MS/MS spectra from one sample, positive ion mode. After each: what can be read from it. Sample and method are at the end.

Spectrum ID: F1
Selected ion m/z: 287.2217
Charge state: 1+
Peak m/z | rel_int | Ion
111.1168 | 999 | C8H15+
69.0700 | 327 | C5H9+
199.1697 | 114 | C12H23O2+ (C4H8O2 lost)
203.1277 | 111 | C10H19O4+ (C6H12 lost)
141.0000 | 74 | 
91.0168 | 72 | 
91.8792 | 63 | 
167.8846 | 63 | 
262.2936 | 58 | 
221.9007 | 57 | 
100.1394 | 54 | 
Interpretation: [M+H]+ of C16H30O4; probably 2,2,4-Trimethyl-1,3-pentadienol diisobutyrate, CC(C)C(=O)OCC(C)(C)C(OC(=O)C(C)C)C(C)C or a near isomer. Class: Carboxylic acids and derivatives. Observed at 2.3 min.
Structure candidates for C16H30O4 [M+H]+, most likely first: 2,2,4-Trimethyl-1,3-pentadienol diisobutyrate, CC(C)C(=O)OCC(C)(C)C(OC(=O)C(C)C)C(C)C: 44%; other: 56%

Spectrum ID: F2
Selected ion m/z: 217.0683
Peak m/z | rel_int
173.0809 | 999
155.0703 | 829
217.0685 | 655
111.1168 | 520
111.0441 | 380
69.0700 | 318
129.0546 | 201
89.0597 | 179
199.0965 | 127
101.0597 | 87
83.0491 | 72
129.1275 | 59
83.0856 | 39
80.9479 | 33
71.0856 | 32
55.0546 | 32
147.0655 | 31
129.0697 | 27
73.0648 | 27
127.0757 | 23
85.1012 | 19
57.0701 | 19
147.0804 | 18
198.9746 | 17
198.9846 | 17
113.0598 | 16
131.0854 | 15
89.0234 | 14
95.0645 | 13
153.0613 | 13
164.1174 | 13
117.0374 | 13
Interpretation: Best ion formula, uncertain: C7H14NaO6+. This ion alone may not settle the call. Observed at 2.3 min.

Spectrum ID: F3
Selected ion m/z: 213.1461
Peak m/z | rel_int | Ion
213.1463 | 999 | precursor
195.1381 | 137 | 
69.0700 | 120 | C5H9+
83.0856 | 109 | C6H11+
177.1637 | 106 | 
97.1014 | 90 | C7H13+
195.1744 | 75 | 
121.1012 | 74 | 
111.0804 | 73 | C7H11O+
57.0701 | 72 | C4H9+
107.0855 | 67 | C8H11+
109.1012 | 63 | C8H13+
139.0755 | 60 | 
93.0700 | 51 | C7H9+
111.1169 | 50 | C8H15+
149.1327 | 49 | 
95.0857 | 45 | C7H11+
125.0961 | 42 | C8H13O+ (C2H9NaO2 lost)
55.0546 | 42 | C4H7+
115.0754 | 41 | C6H11O2+ (C4H11NaO lost)
81.0700 | 40 | C6H9+
135.1171 | 37 | C10H15+ (H7NaO3 lost)
97.0650 | 37 | C6H9O+
159.1172 | 35 | 
125.0600 | 35 | 
195.1019 | 35 | 
153.0909 | 34 | 
85.1013 | 33 | C6H13+
167.1430 | 30 | 
137.0958 | 29 | 
149.0963 | 29 | 
71.0855 | 27 | C5H11+
139.1117 | 27 | C9H15O+ (CH7NaO2 lost)
85.0650 | 25 | C5H9O+
135.0803 | 24 | 
192.2214 | 24 | 
Interpretation: Ion C10H22NaO3+, likely [M+Na]+ of C10H22O3; structure open. This ion alone may not settle the call. Observed at 2.3 min.

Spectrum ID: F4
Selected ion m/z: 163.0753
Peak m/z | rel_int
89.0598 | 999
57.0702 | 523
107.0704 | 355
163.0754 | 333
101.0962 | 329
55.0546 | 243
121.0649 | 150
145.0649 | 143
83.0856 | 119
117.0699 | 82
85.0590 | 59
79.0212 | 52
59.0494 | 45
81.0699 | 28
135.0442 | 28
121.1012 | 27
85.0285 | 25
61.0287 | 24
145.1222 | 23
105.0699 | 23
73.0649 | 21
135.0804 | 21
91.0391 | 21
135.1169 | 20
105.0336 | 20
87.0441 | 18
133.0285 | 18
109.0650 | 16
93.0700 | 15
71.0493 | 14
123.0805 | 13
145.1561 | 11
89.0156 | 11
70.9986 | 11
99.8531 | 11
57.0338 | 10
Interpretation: Composition C10H11O2+; not identified further. Observed at 2.3 min.

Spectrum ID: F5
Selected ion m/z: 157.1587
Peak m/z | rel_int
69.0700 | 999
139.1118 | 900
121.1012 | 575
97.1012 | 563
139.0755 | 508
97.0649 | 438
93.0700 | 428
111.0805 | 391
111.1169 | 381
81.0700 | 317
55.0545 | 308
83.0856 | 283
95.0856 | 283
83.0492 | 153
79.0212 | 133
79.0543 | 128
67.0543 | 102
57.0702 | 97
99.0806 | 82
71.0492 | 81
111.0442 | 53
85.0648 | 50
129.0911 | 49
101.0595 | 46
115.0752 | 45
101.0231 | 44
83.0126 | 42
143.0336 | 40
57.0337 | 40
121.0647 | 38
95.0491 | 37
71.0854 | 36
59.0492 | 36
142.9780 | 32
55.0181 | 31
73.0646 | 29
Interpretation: Ion C10H21O+, likely [M+H]+ of C10H20O; structure open. Observed at 2.3 min.

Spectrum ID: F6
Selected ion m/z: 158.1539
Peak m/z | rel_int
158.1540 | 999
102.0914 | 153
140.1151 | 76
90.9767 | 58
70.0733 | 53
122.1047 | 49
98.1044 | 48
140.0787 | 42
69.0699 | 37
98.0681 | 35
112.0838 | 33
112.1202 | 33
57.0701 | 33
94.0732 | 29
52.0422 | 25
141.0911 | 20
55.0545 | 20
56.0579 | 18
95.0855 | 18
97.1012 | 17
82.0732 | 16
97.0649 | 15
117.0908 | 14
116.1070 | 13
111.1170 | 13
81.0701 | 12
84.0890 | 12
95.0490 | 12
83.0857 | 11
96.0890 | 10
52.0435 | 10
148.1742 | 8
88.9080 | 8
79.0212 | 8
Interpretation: Ion C9H20NO+, likely [M+H]+ of C9H19NO; structure open. Observed at 2.3 min.

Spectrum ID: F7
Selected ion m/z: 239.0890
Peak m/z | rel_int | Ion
239.0885 | 999 | precursor
119.0852 | 117 | C9H11+
105.0697 | 62 | C8H9+
220.9197 | 56 | 
221.1538 | 41 | 
215.1982 | 34 | 
123.0801 | 31 | C8H11O+
107.0853 | 28 | C8H11+
91.0572 | 28 | 
57.0701 | 27 | C4H9+
54.9284 | 25 | 
74.9274 | 25 | 
61.0924 | 22 | 
Interpretation: [M+Na]+ of C10H16O5; best candidate, uncertain: Lactone G (AA-DEG), O=C1CCCCC(=O)OCCOCCO1. This ion alone may not settle the call. Observed at 2.3 min.

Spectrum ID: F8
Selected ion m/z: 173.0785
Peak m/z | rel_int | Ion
173.0787 | 999 | precursor
109.1013 | 347 | 
95.0856 | 277 | 
67.0544 | 252 | C5H7+
113.0598 | 168 | C6H9O2+ (H5NaO2 lost)
155.1068 | 135 | 
71.0492 | 108 | C4H7O+
155.0704 | 97 | 
117.0910 | 85 | 
95.0494 | 83 | C6H7O+ (H7NaO3 lost)
85.0648 | 82 | C5H9O+ (CH5NaO3 lost)
137.0961 | 72 | 
69.0698 | 66 | C5H9+
81.0698 | 66 | C6H9+ (H5NaO4 lost)
127.1117 | 64 | 
113.0959 | 51 | 
129.0547 | 51 | 
99.0803 | 50 | C6H11O+ (H3NaO3 lost)
127.0753 | 50 | 
57.0700 | 49 | C4H9+
99.0440 | 45 | C5H7O2+ (CH7NaO2 lost)
101.0597 | 43 | C5H9O2+ (CH5NaO2 lost)
93.0699 | 41 | 
89.0596 | 40 | C4H9O2+ (C2H5NaO2 lost)
59.0494 | 39 | C3H7O+
83.0854 | 38 | 
97.0646 | 37 | C6H9O+ (H5NaO3 lost)
83.0490 | 37 | C5H7O+ (CH7NaO3 lost)
119.0856 | 36 | 
137.1325 | 32 | 
131.0857 | 32 | 
155.1429 | 31 | 
109.0649 | 31 | 
111.0804 | 30 | 
104.9922 | 30 | 
71.0855 | 27 | C5H11+
Interpretation: Ion C6H14NaO4+, likely [M+Na]+ of C6H14O4; structure open. Observed at 2.3 min.

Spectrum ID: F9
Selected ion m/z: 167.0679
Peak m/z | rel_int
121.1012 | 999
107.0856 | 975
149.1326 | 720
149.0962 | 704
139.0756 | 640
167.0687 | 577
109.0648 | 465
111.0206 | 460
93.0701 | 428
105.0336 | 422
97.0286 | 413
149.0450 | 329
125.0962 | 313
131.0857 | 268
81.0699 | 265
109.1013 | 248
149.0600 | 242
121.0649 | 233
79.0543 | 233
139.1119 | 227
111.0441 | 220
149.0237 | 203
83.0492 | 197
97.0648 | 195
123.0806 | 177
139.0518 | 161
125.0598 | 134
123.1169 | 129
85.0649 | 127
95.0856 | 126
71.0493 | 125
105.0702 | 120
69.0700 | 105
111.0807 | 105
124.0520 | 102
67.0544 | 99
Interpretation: Low-mass fragments fit 125.0598 C7H9O2+, 111.0807 C7H11O+, 111.0441 C6H7O2+, 97.0648 C6H9O+, 97.0286 C5H5O2+, 95.0856 C7H11+, 85.0649 C5H9O+, 83.0492 C5H7O+, 81.0699 C6H9+, 71.0493 C4H7O+, 69.0700 C5H9+, 67.0544 C5H7+. Observed at 2.3 min.

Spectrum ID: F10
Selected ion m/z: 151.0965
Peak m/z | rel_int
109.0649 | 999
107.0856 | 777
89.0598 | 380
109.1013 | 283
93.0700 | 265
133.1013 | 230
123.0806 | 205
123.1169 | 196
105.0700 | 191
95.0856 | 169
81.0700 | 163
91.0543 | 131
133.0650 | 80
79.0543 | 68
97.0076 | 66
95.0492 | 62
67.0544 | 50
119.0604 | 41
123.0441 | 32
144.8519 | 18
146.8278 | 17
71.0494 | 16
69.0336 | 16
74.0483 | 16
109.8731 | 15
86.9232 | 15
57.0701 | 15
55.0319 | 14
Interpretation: Ion C6H15O4+, likely [M+H]+ of C6H14O4; structure open. Much of the strong signal is not assigned to this ion. Observed at 2.3 min.

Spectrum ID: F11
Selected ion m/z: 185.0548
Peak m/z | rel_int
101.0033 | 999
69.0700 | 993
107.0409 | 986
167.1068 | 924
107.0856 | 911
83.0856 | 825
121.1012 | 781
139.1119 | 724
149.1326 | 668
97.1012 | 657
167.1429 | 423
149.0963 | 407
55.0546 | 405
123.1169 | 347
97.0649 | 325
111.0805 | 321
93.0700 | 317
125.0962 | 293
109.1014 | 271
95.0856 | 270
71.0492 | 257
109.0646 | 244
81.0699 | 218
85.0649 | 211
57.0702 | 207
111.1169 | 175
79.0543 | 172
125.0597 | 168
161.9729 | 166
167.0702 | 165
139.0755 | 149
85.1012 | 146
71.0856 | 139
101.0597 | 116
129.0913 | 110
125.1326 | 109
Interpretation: Low-mass fragments fit 101.0597 C5H9O2+, 85.0649 C5H9O+, 71.0492 C4H7O+, 55.0546 C4H7+. Observed at 2.3 min.

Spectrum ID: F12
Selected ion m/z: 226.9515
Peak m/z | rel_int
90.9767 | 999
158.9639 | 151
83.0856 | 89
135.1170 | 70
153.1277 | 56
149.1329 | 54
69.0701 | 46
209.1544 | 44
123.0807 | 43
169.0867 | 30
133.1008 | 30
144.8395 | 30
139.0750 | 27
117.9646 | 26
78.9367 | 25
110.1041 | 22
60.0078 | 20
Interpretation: Probably not a sample metabolite as such: salt cluster ion, C3HO4F3Na3+. This scan alone may not settle the call. Observed at 2.4 min.

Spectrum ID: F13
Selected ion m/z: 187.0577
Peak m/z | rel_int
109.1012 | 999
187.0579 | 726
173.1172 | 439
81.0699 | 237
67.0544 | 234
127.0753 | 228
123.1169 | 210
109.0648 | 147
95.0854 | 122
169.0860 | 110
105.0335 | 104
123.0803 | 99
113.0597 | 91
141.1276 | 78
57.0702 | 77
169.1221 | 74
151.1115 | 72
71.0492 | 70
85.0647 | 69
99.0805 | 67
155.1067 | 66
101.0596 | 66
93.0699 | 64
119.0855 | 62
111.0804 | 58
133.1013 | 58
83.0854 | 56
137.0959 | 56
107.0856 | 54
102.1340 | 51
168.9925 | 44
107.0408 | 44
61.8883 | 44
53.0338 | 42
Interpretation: Best ion formula, uncertain: C6H12NaO5+. This ion alone may not settle the call. Much of the strong signal is not assigned to this ion. Observed at 2.4 min.

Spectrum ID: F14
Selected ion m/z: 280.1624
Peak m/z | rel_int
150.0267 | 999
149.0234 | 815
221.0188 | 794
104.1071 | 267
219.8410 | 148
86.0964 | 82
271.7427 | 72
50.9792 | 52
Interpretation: Low-mass fragments fit 104.1071 C5H14NO+, 86.0964 C5H12N+. Often a marker: 104.1071 (choline); isomers are possible. Observed at 2.4 min.

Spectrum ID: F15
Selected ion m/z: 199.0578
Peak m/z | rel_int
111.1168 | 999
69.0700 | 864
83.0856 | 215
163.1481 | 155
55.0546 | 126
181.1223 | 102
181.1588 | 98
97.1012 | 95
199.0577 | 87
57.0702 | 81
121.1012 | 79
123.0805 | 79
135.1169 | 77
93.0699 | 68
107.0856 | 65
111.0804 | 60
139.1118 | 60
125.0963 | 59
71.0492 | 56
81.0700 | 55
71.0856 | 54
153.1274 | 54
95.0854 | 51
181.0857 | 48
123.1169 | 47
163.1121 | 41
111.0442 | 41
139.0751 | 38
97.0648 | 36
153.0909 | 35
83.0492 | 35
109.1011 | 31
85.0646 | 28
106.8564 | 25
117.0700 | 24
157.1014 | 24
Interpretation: Best ion formula, uncertain: C7H12NaO5+. Observed at 2.4 min.

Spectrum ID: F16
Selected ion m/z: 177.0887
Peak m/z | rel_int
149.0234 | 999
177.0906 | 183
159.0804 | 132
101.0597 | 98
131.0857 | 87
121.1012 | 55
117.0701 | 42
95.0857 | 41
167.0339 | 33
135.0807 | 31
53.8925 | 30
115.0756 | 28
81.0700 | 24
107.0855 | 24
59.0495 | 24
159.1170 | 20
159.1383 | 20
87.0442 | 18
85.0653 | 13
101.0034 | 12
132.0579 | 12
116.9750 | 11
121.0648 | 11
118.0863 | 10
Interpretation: Composition C9H14NaO2+; not identified further. This ion alone may not settle the call. Much of the strong signal is not assigned to this ion. Observed at 2.4 min.

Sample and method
Listed for the study as a whole: Synechococcus, environmental samples
MS platform: Q Exactive HF
Preparation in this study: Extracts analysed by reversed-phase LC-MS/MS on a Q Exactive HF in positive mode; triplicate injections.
Material: algae extract
Method: positive mode LC-MS/MS, Q Exactive HF
Project: DOM Interlab-LCMS 2021 - Lab24
Accession: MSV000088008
